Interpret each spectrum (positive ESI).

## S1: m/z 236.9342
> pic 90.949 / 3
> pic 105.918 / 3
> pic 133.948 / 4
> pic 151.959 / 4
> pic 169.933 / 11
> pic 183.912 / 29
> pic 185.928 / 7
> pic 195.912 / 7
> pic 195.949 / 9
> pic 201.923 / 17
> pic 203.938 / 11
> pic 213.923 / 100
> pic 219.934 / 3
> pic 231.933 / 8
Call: Reads as inorganic or metal-containing ion. Eluted at 2.0 min.

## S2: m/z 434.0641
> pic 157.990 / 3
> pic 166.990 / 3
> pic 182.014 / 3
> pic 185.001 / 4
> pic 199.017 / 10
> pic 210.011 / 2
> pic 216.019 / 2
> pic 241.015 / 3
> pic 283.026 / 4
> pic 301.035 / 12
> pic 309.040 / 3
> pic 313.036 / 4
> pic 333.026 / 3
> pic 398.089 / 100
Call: Mass differences fit HCl to 398.089. Formula candidates: C20H17ClNO8+ (score 0.38, explains 86%). Eluted at 2.9 min.

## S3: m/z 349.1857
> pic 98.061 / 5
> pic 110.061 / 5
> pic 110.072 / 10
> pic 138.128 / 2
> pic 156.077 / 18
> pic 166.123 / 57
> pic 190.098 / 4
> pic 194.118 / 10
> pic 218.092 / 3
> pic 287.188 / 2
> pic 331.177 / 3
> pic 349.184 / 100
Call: Small ions: 156.077 C6H10N3O2+, 110.061 C6H8NO+, 98.061 C5H8NO+. Formula candidates: C17H25N4O4+ (score 0.45, explains 96%). Eluted at 4.2 min.

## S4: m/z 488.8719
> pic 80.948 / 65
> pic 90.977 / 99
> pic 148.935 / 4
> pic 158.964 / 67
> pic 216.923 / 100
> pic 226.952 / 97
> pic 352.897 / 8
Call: Reads as inorganic or metal-containing ion. Eluted at 1.0 min.

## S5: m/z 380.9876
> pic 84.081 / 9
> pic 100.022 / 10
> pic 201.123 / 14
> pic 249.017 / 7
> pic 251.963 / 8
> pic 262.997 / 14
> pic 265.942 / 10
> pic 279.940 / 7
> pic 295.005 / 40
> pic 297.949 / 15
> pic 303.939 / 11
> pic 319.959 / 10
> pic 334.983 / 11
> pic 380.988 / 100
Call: Mass differences fit CH2O2 to 334.983. Small ions: 84.081 C5H10N+. Commonly read as 84.081 (lysine or pipecolate immonium), though other structures fit. Formula candidates: C10H9N2O12S+ (score 0.41, explains 75%). Eluted at 4.5 min.

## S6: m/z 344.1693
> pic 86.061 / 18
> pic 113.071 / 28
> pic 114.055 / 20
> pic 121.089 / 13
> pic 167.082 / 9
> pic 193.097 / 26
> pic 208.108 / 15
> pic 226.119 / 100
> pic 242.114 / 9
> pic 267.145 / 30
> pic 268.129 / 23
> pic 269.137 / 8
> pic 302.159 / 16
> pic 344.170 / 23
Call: Mass differences fit C2H2O to 302.159. Small ions: 167.082 C8H11N2O2+, 114.055 C5H8NO2+, 113.071 C5H9N2O+, 86.061 C4H8NO+. Eluted at 3.0 min.

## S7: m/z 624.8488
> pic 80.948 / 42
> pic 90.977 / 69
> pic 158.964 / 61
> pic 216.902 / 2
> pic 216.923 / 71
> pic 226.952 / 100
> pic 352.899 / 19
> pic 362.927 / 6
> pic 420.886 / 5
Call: Reads as inorganic or metal-containing ion. Eluted at 1.0 min.

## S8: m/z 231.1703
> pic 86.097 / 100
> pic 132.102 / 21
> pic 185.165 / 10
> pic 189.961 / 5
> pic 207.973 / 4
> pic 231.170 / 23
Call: Tentatively H-Ile-Val-OH, CCC(C)C(N)C(=O)NC(C(=O)O)C(C)C or a related isomer (C11H22N2O3, [M+H]+). Class: Carboxylic acids and derivatives. Eluted at 2.1 min.
Candidates for C11H22N2O3 [M+H]+, with the chance of each: H-Ile-Val-OH, CCC(C)C(N)C(=O)NC(C(=O)O)C(C)C 0.25; Leucylvaline, CC(C)CC(N)C(=O)NC(C(=O)O)C(C)C 0.06; other 0.69
Annotated peaks: m/z 231.170 precursor; m/z 185.165 C10H21N2O+; m/z 132.102 C6H14NO2+; m/z 86.097 C5H12N+

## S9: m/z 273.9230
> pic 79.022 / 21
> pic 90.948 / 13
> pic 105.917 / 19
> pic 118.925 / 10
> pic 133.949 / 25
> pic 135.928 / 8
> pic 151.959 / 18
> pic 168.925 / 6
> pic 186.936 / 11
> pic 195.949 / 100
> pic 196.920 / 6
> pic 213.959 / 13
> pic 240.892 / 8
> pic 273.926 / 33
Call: Reads as inorganic or metal-containing ion. Eluted at 1.1 min.

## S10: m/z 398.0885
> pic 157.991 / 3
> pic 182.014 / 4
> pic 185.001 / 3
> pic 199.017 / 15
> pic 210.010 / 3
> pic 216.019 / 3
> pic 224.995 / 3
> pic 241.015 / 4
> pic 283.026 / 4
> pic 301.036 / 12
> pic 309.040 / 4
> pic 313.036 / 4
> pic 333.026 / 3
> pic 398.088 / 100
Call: No annotation. Eluted at 0.7 min.

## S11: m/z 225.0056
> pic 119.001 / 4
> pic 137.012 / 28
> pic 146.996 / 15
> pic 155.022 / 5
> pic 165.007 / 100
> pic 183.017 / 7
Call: Formula candidates: C9H6ClN2O3+ (score 0.09, explains 81%). Eluted at 1.1 min.

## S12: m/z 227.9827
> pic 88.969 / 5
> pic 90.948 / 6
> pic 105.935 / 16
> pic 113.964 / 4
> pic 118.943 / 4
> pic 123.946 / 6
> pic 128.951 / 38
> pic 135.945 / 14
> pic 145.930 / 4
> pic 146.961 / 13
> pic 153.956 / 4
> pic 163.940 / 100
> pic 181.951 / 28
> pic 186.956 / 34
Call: Reads as inorganic or metal-containing ion. Eluted at 1.9 min.

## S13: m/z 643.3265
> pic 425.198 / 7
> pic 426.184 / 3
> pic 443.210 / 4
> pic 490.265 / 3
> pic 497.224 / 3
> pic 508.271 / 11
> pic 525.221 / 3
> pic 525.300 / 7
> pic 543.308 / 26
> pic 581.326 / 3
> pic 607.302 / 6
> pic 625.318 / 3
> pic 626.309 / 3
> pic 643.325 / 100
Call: Mass differences fit H2O to 625.318. Formula candidates: C31H51N2O10S+ (score 0.40, explains 75%). Eluted at 1.1 min.

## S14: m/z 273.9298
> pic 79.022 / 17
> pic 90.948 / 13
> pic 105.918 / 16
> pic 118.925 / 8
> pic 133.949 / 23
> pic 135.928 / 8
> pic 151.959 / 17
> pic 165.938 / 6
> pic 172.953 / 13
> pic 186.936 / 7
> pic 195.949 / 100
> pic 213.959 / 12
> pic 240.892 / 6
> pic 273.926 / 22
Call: Reads as inorganic or metal-containing ion. Eluted at 1.2 min.

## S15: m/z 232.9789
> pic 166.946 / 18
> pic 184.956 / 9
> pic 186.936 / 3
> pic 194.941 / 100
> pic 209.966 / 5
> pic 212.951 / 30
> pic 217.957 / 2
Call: Reads as inorganic or metal-containing ion. Eluted at 1.8 min.

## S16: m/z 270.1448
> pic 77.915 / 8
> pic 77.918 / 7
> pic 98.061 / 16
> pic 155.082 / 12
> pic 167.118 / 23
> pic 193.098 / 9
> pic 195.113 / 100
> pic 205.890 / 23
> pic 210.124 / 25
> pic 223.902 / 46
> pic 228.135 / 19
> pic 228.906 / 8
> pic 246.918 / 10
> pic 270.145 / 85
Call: Mass differences fit C2H2O to 228.135, C2H4O2 to 210.124, C2H5NO2 to 195.113. Small ions: 98.061 C5H8NO+. Eluted at 2.9 min.

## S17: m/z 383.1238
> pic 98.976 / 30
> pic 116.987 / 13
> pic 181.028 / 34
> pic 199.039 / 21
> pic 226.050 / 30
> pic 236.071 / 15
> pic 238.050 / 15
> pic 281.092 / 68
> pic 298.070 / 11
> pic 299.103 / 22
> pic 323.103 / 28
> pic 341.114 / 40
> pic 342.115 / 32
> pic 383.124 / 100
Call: Mass differences fit C2H2O to 341.114, C2H4O2 to 323.103. Formula candidates: C20H19N2O6+ (score 0.37, explains 76%). Eluted at 2.9 min.

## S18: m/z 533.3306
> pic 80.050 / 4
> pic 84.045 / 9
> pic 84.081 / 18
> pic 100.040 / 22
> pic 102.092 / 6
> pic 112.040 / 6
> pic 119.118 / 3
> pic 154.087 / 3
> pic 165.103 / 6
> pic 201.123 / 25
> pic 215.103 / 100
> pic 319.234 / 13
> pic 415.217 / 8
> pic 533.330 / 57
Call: C23H45N6O8+; most likely C23H44N6O8 as [M+H]+. No structure assigned. Class: Fatty Acyls. Eluted at 4.5 min.
Candidates for C23H44N6O8 [M+H]+, with the chance of each: NCCCCCN(O)C(=O)CCC(=O)NCCCCCN(O)C(=O)CCC(=O)NCCCCC[N+](=O)[O-] 0.30; NCCCCCN(O)C(=O)CCC(O)=NCCCCCN(O)C(=O)CCC(O)=NCCCCN(O)C=O (in silico) 0.04; other 0.66
Annotated peaks: m/z 533.330 precursor; m/z 319.234 C14H31N4O4+; m/z 215.103 C9H15N2O4+; m/z 201.123 C9H17N2O3+; m/z 165.103 C9H13N2O+; m/z 112.040 C5H6NO2+; m/z 102.092 C5H12NO+; m/z 100.040 C4H6NO2+; m/z 84.081 C5H10N+; m/z 84.045 C4H6NO+

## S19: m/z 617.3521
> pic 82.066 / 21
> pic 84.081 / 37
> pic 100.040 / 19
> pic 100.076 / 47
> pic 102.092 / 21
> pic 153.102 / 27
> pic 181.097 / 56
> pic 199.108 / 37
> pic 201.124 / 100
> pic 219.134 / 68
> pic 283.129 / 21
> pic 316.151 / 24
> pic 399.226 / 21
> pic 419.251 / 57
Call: Tentatively O=C1CCC(=O)N(O)CCCCCNC(=O)CCC(=O)N(O)CCCCCN(O)C(=O)CCC(=O)N(O)CCCCCN1 or a related isomer (C27H48N6O10, [M+H]+). Eluted at 5.0 min.
Annotated peaks: m/z 419.251 C18H35N4O7+; m/z 399.226 C18H31N4O6+; m/z 316.151 C13H22N3O6+; m/z 283.129 C13H19N2O5+; m/z 219.134 C9H19N2O4+; m/z 201.124 C9H17N2O3+; m/z 199.108 C9H15N2O3+; m/z 181.097 C9H13N2O2+; m/z 153.102 C8H13N2O+; m/z 102.092 C5H12NO+; m/z 100.076 C5H10NO+; m/z 100.040 C4H6NO2+; m/z 84.081 C5H10N+; m/z 82.066 C5H8N+

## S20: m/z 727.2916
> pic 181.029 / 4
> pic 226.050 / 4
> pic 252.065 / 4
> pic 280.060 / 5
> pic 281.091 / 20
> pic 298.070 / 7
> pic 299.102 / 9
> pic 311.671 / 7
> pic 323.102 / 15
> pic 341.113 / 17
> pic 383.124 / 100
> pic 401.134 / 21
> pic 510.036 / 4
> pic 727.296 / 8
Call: No confident match or formula. Eluted at 2.9 min.

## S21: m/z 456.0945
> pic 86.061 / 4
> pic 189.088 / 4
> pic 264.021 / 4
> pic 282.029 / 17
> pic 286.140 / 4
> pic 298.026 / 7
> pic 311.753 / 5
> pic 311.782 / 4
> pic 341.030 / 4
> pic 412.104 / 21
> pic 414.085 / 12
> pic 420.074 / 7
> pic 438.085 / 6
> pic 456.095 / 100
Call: Mass differences fit H2O to 438.085, 2 H2O to 420.074, C2H2O to 414.085, CO2 to 412.104. Small ions: 86.061 C4H8NO+. Eluted at 3.9 min.

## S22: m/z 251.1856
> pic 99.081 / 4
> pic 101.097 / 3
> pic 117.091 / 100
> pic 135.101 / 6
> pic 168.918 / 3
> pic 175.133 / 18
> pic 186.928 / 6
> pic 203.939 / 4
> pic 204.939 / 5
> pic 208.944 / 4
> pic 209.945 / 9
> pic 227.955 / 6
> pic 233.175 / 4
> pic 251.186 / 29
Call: Formula candidates: C12H27O5+ (score 0.90, explains 47%). If right, neutral C12H26O5, [M+H]+. Under C12H27O5+: assigned ions: 175.133 C9H19O3+, 135.101 C6H15O3+, 117.091 C6H13O2+. Eluted at 5.1 min.

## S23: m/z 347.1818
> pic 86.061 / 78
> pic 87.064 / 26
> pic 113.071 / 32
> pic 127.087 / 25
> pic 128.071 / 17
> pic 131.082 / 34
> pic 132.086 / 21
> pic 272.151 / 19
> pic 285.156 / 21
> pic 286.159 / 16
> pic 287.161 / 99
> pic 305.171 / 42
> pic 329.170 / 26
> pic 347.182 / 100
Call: Mass differences fit C2H2O to 305.171, C2H4O2 to 287.161. Formula candidates: C15H27N2O7+ (score 0.81, explains 64%). If right, neutral C15H26N2O7, [M+H]+. Under C15H27N2O7+: fragments: 329.170 C15H25N2O6+, 305.171 C13H25N2O6+, 287.161 C13H23N2O5+, 131.082 C5H11N2O2+, 128.071 C6H10NO2+, 127.087 C6H11N2O+, 113.071 C5H9N2O+, 86.061 C4H8NO+. Eluted at 3.0 min.

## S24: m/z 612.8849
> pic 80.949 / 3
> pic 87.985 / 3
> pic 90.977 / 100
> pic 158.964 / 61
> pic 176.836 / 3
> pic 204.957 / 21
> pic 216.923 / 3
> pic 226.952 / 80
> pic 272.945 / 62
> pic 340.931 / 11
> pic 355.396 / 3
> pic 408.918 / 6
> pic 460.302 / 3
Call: Reads as inorganic or metal-containing ion. Eluted at 1.0 min.

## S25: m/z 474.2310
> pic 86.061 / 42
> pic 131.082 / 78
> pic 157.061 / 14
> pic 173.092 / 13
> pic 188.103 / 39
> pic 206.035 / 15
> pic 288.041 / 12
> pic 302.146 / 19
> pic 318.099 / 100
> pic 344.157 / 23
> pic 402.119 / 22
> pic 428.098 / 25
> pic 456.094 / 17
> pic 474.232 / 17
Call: Small ions: 173.092 C7H13N2O3+, 157.061 C6H9N2O3+, 131.082 C5H11N2O2+, 86.061 C4H8NO+. Eluted at 4.0 min.

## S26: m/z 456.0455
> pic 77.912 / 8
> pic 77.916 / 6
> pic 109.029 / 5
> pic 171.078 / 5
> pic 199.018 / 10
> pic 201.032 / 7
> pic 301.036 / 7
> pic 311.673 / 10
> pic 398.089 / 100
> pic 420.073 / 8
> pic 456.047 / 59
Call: Small ions: 109.029 C6H5O2+. Formula candidates: C20H16ClNNaO8+ (score 0.13, explains 67%). Eluted at 2.9 min.

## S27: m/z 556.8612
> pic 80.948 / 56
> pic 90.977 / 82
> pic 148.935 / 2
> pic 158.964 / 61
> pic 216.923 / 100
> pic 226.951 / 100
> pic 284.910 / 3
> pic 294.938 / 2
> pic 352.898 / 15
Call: Reads as inorganic or metal-containing ion. Eluted at 1.0 min.

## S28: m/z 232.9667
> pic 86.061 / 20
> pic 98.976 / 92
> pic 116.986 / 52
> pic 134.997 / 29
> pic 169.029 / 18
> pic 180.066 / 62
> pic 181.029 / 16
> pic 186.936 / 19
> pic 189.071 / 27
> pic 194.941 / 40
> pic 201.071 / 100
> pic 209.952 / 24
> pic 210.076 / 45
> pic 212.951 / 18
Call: Possibly a dimer of the ion at 116.986. Eluted at 2.7 min.

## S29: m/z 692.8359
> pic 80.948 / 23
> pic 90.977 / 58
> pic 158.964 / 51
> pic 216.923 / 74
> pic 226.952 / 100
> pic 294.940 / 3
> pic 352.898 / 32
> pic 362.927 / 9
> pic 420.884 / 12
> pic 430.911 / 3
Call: Reads as inorganic or metal-containing ion. Eluted at 1.0 min.

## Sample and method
Mass spectrometer: Q Exactive
Run type: standard
Dose: 100 uM iron
Material: siderophore standard mixture
Ph: 2
Data set: Iron titration into siderophore standards - negative ionization
